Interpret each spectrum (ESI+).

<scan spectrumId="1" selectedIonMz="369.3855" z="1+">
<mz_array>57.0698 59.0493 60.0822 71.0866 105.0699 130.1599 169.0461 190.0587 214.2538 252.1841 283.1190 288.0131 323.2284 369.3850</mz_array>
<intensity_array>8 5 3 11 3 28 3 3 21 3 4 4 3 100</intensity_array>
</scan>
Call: Best ion formula, uncertain: C23H49N2O+. This scan alone may not settle the call. Eluted at 872 s.
Assigned peaks: m/z 57.0698 C4H9+; m/z 59.0493 C3H7O+; m/z 71.0866 C5H11+; m/z 105.0699 C8H9+; m/z 130.1599 C8H20N+; m/z 214.2538 C14H32N+ loss of C9H17NO; m/z 369.3850 precursor
Candidates for C23H48N2O [M+H]+, with the chance of each: Stearamidopropyl dimethylamine, CCCCCCCCCCCCCCCCCC(=O)NCCCN(C)C (0.06); 1-octyl-3-tetradecylurea, CCCCCCCCCCCCCCNC(=O)NCCCCCCCC (0.05); other (0.89)

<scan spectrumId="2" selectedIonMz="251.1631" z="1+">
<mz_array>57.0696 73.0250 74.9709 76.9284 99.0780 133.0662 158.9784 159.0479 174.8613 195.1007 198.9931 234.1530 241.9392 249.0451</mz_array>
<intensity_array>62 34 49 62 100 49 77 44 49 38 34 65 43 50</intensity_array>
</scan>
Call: Neutral losses: C4H8 to 195.1007. Eluted at 879 s.

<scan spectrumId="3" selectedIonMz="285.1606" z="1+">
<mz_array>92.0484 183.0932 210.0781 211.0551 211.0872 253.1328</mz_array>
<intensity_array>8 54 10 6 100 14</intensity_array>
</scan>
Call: C17H21N2O2+; most likely C17H20N2O2 as [M+H]+. No structure assigned. This scan alone may not settle the call. Eluted at 875 s.
Assigned peaks: m/z 211.0872 C13H11N2O+ loss of C4H10O

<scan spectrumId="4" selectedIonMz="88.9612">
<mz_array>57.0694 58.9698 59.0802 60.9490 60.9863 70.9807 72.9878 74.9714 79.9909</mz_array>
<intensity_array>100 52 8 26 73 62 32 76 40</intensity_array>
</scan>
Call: Likely inorganic or metal-containing ion. Eluted at 856 s.

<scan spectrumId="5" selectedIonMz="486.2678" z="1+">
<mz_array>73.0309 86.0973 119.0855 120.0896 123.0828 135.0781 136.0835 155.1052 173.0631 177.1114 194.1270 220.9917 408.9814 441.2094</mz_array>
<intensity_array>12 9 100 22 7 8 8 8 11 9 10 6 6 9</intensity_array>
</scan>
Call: Best ion formula, uncertain: C29H33FN5O+. Eluted at 864 s.
Assigned peaks: m/z 86.0973 C5H12N+; m/z 119.0855 C9H11+; m/z 173.0631 C11H8FN+•; m/z 441.2094 C27H26FN4O+ loss of C2H7N

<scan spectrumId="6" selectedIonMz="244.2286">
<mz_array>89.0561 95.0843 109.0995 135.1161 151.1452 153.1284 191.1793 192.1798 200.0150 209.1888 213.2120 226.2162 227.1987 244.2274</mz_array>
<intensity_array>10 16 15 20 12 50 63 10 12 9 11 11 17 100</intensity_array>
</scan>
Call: The ion is C14H30NO2+. Another ion of the same compound would help confirm this. Eluted at 885 s.

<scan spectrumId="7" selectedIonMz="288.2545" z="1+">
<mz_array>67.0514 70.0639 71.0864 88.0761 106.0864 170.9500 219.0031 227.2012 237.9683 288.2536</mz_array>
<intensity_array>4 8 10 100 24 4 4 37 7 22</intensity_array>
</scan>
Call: Tentatively Lauryl diethanolamide, CCCCCCCCCCCC(=O)N(CCO)CCO or a related isomer (C16H33NO3, [M+H]+). Class: Fatty Acyls. This scan alone may not settle the call. Eluted at 858 s.
Assigned peaks: m/z 71.0864 C5H11+; m/z 88.0761 C4H10NO+; m/z 106.0864 C4H12NO2+ loss of C12H22O; m/z 227.2012 C14H27O2+ loss of C2H7NO; m/z 288.2536 precursor
Candidates for C16H33NO3 [M+H]+, with the chance of each: Lauryl diethanolamide, CCCCCCCCCCCC(=O)N(CCO)CCO (0.56); 2-(2-hydroxyethylamino)ethyl dodecanoate, CCCCCCCCCCCC(=O)OCCNCCO (0.05); other (0.39)

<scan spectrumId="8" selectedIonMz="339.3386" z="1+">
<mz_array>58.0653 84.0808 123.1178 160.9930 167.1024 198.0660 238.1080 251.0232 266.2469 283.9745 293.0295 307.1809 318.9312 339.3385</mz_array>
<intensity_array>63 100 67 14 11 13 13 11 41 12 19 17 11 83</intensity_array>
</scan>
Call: C21H43N2O+; most likely C21H42N2O as [M+H]+. No structure assigned. Eluted at 871 s.
Assigned peaks: m/z 58.0653 C3H8N+; m/z 84.0808 C5H10N+; m/z 123.1178 C9H15+; m/z 339.3385 precursor
Candidates for C21H42N2O [M+H]+, with the chance of each: N-(2,2,6,6-tetramethylpiperidin-4-yl)dodecanamide, CCCCCCCCCCCC(=O)NC1CC(C)(C)NC(C)(C)C1 (0.15); other (0.85)

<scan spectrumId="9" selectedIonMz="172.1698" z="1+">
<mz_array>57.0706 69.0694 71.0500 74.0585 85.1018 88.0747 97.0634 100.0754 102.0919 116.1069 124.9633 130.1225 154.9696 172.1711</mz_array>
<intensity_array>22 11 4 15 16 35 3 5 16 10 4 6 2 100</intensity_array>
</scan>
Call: The ion is C10H22NO+. Class: Fatty Acyls. Eluted at 862 s.
Assigned peaks: m/z 57.0706 C4H9+ loss of C6H13NO; m/z 69.0694 C5H9+ loss of C5H13NO; m/z 71.0500 C4H7O+ loss of C6H15N; m/z 85.1018 C6H13+ loss of C4H9NO; m/z 100.0754 C5H10NO+ loss of C5H12; m/z 102.0919 C5H12NO+ loss of C5H10; m/z 116.1069 C6H14NO+ loss of C4H8; m/z 130.1225 C7H16NO+ loss of C3H6; m/z 172.1711 precursor

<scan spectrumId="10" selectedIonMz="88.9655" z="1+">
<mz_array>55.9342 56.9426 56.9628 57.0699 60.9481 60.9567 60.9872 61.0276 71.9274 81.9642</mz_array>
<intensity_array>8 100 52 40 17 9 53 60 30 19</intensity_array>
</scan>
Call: Likely inorganic or metal-containing ion. Eluted at 853 s.

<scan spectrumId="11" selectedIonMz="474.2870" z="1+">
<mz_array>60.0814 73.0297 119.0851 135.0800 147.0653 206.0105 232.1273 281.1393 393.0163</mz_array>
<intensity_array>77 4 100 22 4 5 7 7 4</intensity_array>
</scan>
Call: Best ion formula, uncertain: C27H40NO6+. Eluted at 863 s.
Assigned peaks: m/z 60.0814 C3H10N+; m/z 119.0851 C9H11+; m/z 135.0800 C9H11O+; m/z 147.0653 C6H11O4+; m/z 281.1393 C15H21O5+ loss of C12H19NO

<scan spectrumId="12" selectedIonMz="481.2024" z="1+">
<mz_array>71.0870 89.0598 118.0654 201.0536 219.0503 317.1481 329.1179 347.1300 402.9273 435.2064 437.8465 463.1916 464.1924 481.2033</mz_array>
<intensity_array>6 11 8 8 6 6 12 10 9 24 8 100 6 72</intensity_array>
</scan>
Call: Neutral losses: H2O to 463.1916. Eluted at 865 s.

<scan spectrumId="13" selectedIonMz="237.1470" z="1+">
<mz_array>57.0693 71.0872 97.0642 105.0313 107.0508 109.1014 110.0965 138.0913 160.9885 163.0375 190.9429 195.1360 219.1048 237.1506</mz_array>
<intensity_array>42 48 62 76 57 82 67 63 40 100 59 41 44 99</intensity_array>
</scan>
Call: Neutral losses: C2H2O to 195.1360. Eluted at 852 s.

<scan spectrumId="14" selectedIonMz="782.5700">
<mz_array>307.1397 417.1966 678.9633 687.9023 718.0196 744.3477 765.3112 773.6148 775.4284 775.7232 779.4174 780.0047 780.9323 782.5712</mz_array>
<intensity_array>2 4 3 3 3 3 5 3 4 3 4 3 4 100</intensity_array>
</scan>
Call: The ion is C42H82NNaO8P+. This scan alone may not settle the call. Eluted at 874 s.

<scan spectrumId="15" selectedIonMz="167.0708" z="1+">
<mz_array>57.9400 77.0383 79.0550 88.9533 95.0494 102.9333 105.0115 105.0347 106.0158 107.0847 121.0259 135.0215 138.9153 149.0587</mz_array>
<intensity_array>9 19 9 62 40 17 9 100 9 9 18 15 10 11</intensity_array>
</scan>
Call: C9H11O3+; most likely C9H10O3 as [M+H]+. No structure assigned. This scan alone may not settle the call. Eluted at 851 s.
Assigned peaks: m/z 77.0383 C6H5+ loss of C3H6O3; m/z 79.0550 C6H7+ loss of C3H4O3; m/z 95.0494 C6H7O+ loss of C3H4O2; m/z 105.0347 C7H5O+ loss of C2H6O2
Candidates for C9H10O3 [M+H]+, with the chance of each: 2-Hydroxyethyl benzoate, O=C(OCCO)c1ccccc1 (0.09); Homovanillin, COc1cc(CC=O)ccc1O (0.05); 1,7-dimethoxyhepta-2,5-diyn-4-one, COCC#CC(=O)C#CCOC (0.05); other (0.81)

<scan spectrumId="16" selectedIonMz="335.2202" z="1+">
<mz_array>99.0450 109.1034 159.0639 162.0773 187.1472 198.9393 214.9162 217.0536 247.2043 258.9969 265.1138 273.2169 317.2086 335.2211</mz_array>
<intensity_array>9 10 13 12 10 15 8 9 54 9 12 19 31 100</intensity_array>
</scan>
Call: Best ion formula, uncertain: C18H32NaO4+. Eluted at 850 s.

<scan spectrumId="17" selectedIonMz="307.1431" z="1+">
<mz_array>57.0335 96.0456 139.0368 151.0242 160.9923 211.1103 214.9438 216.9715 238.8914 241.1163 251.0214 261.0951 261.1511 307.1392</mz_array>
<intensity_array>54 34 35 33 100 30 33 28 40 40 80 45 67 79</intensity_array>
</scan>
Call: The ion is C17H20N2NaO2+. Another ion of the same compound would help confirm this. Eluted at 875 s.

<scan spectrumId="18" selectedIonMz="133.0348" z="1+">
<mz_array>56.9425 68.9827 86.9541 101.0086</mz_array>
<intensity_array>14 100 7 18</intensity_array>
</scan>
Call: Likely magnesium adduct ion: MgC3H9O4+. Eluted at 869 s.

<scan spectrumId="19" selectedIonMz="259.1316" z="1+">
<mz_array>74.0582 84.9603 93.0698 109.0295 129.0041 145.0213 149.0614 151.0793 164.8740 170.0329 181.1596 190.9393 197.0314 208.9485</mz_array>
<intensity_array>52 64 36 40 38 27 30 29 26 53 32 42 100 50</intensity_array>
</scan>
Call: Unassigned. Eluted at 851 s.

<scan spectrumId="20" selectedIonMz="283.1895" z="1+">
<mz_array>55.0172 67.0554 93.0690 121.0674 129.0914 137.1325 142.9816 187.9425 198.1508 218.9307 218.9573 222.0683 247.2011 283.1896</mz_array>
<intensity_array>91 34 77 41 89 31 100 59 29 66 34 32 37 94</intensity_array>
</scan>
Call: No confident match or formula. Eluted at 869 s.

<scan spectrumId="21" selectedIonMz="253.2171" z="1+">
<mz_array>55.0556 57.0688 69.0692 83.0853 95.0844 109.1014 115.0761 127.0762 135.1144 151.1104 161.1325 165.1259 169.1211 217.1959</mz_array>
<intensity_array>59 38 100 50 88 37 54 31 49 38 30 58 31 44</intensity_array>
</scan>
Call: The ion is C16H29O2+. Eluted at 859 s.

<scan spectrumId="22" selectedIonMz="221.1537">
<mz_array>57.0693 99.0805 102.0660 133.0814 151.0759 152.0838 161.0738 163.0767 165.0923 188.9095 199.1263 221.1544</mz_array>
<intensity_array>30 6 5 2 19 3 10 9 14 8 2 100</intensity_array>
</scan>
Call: Likely 2,6-Di-tert-butyl-1,4-benzoquinone, CC(C)(C)C1=CC(=O)C=C(C(C)(C)C)C1=O (C14H20O2, [M+H]+). Class: Prenol lipids. This scan alone may not settle the call. Eluted at 887 s.
Assigned peaks: m/z 57.0693 C4H9+ from *C(C)(C)C; m/z 99.0805 C6H11O+ loss of C8H10O; m/z 151.0759 C9H11O2+ loss of C5H10; m/z 152.0838 C9H12O2+•; m/z 163.0767 C10H11O2+ from *C1=CC(=O)C=C(C(C)(C)C)C1=O; m/z 165.0923 C10H13O2+ from *C1=CC(=O)C=C(C(C)(C)C)C1=O; m/z 221.1544 precursor
Candidates for C14H20O2 [M+H]+, with the chance of each: 2,6-Di-tert-butyl-1,4-benzoquinone, CC(C)(C)C1=CC(=O)C=C(C(C)(C)C)C1=O (0.74); CC(C)(C)C1=CC(=O)C(C(C)(C)C)=CC1=O (0.08); other (0.18)

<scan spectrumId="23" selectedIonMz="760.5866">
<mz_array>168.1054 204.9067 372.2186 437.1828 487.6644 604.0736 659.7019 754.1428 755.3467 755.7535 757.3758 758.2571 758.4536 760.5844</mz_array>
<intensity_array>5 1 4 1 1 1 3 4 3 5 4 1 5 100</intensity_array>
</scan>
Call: Best ion formula, uncertain: C42H83NO8P+. Eluted at 868 s.

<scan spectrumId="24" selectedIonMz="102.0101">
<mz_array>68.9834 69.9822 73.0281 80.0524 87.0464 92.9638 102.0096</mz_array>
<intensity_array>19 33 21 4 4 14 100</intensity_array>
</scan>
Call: Likely inorganic or metal-containing ion. Eluted at 882 s.

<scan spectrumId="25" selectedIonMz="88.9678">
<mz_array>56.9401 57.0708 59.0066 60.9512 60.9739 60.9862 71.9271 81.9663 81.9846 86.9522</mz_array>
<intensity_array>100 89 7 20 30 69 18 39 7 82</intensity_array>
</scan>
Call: Likely inorganic or metal-containing ion. Eluted at 880 s.

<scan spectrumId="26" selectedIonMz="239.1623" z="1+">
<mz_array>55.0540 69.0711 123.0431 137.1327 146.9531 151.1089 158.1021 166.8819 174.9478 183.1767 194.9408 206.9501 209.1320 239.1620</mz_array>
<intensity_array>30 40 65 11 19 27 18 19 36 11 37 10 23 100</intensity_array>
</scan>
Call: No annotation. Eluted at 856 s.

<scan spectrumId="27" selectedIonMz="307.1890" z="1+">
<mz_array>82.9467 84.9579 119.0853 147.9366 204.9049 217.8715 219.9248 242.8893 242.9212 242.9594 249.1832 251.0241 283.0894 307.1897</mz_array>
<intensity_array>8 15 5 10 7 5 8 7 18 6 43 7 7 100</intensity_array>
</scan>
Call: Best ion formula, uncertain: C16H28NaO4+. Eluted at 849 s.

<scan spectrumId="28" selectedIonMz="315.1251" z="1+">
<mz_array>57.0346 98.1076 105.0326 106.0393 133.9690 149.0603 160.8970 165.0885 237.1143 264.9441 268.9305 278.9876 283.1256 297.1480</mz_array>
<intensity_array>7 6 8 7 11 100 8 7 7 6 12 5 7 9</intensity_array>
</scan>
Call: Best ion formula, uncertain: C18H19O5+. Eluted at 856 s.
Assigned peaks: m/z 57.0346 C3H5O+; m/z 149.0603 C9H9O2+ loss of C9H10O3
Candidates for C18H18O5 [M+H]+, with the chance of each: Diethylene glycol dibenzoate, O=C(OCCOCCOC(=O)c1ccccc1)c1ccccc1 (0.15); other (0.85)

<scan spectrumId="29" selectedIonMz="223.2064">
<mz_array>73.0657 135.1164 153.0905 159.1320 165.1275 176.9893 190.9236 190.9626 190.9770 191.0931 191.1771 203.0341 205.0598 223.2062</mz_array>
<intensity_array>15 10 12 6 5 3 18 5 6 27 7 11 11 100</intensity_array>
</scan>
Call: C15H27O+; most likely C15H26O as [M+H]+. No structure assigned. Eluted at 886 s.

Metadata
Sample origin: Mus musculus
Acquired on: 6545 Q-TOF LC/MS
Preparation in this study: BALF extracted with chloroform-methanol-water (1:3:1); Agilent 6545 Q-TOF, Poroshell 120 SB-C18 reversed-phase column, positive ESI mode, MS1 threshold 1E4, MS2 1E3.
Material: bronchoalveolar lavage fluid
Latitude and longitude as deposited: 40.00 N, 83.02 W
Health: ARDS
Extract: chloroform-methanol-water (1:3:1)
Treatment: ARDS, engineered EVs (IL10)
Dataset: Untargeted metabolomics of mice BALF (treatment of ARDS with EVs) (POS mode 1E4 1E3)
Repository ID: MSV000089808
